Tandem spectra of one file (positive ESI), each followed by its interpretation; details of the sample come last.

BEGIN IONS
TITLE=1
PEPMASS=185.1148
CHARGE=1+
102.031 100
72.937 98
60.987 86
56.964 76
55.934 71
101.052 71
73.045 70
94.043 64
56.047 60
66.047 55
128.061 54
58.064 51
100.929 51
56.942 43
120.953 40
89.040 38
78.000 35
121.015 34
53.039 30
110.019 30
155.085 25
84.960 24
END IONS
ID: Formula: undetermined. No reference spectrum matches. Retention time: 4.1 min.

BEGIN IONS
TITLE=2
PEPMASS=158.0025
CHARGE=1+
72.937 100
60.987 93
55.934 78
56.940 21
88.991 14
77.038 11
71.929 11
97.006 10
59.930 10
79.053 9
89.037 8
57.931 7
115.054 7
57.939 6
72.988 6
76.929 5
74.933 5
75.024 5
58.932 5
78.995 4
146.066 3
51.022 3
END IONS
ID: Likely inorganic or metal-containing ion. Confidence 0.80. Retention time: 4.1 min.

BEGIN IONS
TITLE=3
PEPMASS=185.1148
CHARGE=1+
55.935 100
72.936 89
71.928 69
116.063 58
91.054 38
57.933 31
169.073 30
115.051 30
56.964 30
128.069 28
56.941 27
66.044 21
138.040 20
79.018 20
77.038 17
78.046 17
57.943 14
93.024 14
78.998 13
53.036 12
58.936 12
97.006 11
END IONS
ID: Formula: undetermined. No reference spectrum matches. Retention time: 4.1 min.

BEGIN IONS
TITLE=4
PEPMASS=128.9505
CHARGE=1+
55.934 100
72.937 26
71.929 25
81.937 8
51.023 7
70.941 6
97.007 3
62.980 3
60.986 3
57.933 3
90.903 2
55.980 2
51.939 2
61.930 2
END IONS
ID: Likely inorganic or metal-containing ion. Confidence 0.80. Retention time: 4.1 min.

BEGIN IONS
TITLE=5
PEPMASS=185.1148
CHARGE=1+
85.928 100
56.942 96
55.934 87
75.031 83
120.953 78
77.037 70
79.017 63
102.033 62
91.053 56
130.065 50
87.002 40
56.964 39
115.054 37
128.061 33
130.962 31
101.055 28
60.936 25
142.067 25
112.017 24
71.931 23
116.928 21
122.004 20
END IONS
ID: Formula: undetermined. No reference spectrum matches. Retention time: 4.2 min.

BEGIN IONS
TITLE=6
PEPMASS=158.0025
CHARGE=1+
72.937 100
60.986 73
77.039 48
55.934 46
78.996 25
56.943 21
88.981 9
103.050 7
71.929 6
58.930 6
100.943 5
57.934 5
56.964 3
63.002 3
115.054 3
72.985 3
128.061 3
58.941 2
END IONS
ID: Likely inorganic or metal-containing ion. Confidence 0.80. Retention time: 4.2 min.

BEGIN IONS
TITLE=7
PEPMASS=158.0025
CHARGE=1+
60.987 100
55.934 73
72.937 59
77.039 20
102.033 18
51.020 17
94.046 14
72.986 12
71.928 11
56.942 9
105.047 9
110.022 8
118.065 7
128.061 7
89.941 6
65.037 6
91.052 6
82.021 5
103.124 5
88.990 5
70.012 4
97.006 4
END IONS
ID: Likely inorganic or metal-containing ion. Confidence 0.80. Retention time: 4.2 min.

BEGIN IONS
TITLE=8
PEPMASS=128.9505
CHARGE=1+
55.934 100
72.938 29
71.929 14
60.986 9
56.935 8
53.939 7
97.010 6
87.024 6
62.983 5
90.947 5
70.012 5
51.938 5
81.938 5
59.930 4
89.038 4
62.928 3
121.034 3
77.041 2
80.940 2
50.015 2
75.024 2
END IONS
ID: Likely inorganic or metal-containing ion. Confidence 0.80. Retention time: 4.2 min.

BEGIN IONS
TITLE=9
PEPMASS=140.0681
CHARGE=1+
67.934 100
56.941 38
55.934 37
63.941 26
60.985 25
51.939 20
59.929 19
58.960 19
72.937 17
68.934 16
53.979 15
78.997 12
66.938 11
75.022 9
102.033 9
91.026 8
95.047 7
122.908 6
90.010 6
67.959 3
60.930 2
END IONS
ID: Likely inorganic or metal-containing ion. Confidence 0.80. Retention time: 4.3 min.

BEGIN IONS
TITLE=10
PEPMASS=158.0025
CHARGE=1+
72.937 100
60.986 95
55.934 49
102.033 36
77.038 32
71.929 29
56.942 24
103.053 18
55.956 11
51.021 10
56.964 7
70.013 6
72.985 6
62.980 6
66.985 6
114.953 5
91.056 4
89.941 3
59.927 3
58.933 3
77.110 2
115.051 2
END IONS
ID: Likely inorganic or metal-containing ion. Confidence 0.80. Retention time: 4.3 min.

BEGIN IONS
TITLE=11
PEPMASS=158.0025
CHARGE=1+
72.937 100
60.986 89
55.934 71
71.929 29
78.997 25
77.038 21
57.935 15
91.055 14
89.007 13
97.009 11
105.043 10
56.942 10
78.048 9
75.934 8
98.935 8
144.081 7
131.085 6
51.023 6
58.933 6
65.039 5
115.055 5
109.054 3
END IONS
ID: Likely inorganic or metal-containing ion. Confidence 0.80. Retention time: 4.4 min.

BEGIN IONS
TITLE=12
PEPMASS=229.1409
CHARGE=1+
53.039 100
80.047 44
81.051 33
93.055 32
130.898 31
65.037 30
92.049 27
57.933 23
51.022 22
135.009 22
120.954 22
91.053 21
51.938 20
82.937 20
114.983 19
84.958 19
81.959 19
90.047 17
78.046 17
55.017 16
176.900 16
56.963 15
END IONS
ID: Small ions: 93.055 C3H9O3+, 92.049 C6H6N+, 55.017 C3H3O+. Formula: undetermined. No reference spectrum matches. Retention time: 4.5 min.

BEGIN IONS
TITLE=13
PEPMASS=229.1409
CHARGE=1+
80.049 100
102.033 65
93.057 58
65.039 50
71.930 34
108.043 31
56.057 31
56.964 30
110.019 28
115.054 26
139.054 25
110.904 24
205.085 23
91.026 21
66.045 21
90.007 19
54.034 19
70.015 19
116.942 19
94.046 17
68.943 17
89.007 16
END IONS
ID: Small ions: 80.049 C5H6N+, 54.034 C3H4N+. Formula: undetermined. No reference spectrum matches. Retention time: 4.5 min.

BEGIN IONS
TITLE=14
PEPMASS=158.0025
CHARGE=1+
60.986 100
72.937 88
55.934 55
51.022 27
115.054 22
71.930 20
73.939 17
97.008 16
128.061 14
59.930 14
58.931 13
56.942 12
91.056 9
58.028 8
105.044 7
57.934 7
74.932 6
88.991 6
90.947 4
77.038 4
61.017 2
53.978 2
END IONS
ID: Likely inorganic or metal-containing ion. Confidence 0.80. Retention time: 4.5 min.

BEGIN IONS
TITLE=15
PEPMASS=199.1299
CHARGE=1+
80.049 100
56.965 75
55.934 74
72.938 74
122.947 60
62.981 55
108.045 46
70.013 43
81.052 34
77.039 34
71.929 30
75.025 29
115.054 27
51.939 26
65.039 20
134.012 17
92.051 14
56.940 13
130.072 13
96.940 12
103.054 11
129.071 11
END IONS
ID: Formula: undetermined. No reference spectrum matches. Retention time: 4.6 min.

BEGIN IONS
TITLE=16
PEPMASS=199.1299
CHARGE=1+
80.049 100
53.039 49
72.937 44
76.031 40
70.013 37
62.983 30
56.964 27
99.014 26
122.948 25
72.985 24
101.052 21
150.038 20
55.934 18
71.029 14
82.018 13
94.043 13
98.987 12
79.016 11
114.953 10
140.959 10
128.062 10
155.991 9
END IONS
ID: Formula: undetermined. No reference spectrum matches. Retention time: 4.6 min.

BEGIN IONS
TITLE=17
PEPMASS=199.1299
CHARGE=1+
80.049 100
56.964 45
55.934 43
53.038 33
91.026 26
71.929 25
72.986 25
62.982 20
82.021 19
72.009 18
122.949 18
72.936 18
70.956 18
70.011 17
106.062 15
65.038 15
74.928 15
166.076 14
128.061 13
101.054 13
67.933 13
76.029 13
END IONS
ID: Formula: undetermined. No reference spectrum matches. Retention time: 4.6 min.

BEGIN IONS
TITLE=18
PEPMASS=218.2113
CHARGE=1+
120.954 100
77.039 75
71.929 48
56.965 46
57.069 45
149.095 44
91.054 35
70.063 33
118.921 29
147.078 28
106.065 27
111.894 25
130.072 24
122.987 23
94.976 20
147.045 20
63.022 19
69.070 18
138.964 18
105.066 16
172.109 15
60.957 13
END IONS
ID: Tentative composition C12H28NO2+. Some main peaks are unassigned, so the spectrum may be mixed. Retention time: 4.7 min.

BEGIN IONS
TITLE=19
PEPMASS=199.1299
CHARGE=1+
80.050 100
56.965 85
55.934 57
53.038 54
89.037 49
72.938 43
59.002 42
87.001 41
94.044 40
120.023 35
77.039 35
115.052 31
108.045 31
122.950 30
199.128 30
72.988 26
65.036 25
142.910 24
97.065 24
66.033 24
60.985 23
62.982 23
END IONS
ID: Formula: undetermined. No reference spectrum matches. Retention time: 4.7 min.

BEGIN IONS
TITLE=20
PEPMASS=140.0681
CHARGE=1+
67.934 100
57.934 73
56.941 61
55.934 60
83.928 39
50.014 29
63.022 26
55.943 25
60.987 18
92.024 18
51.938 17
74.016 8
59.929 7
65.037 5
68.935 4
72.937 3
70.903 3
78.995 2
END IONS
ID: Likely inorganic or metal-containing ion. Confidence 0.80. Retention time: 4.7 min.

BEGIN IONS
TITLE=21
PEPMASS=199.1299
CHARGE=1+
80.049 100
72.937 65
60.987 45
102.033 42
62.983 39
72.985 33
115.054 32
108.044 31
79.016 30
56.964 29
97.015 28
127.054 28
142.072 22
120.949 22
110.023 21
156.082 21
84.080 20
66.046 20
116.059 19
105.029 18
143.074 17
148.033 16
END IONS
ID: Formula: undetermined. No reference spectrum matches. Retention time: 4.7 min.

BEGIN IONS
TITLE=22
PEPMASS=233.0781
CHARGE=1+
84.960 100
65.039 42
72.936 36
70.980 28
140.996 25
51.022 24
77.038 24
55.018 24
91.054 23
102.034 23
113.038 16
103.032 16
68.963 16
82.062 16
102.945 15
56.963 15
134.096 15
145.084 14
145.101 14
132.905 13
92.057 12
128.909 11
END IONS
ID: Tentative composition C11H14NaO4+. Some main peaks are unassigned, so the spectrum may be mixed. Retention time: 4.8 min.

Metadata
Listed for the study as a whole: bacterial community associated with wheatgrass, Agropyron cristatum
Acquired on: Agilent iFunnel 6550 Q-ToF LC/MS System
Study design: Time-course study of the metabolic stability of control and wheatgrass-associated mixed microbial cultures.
Material: mixed microbial culture
Dataset: Metabolic output from Wheatgrass Mixed Microbial Culture
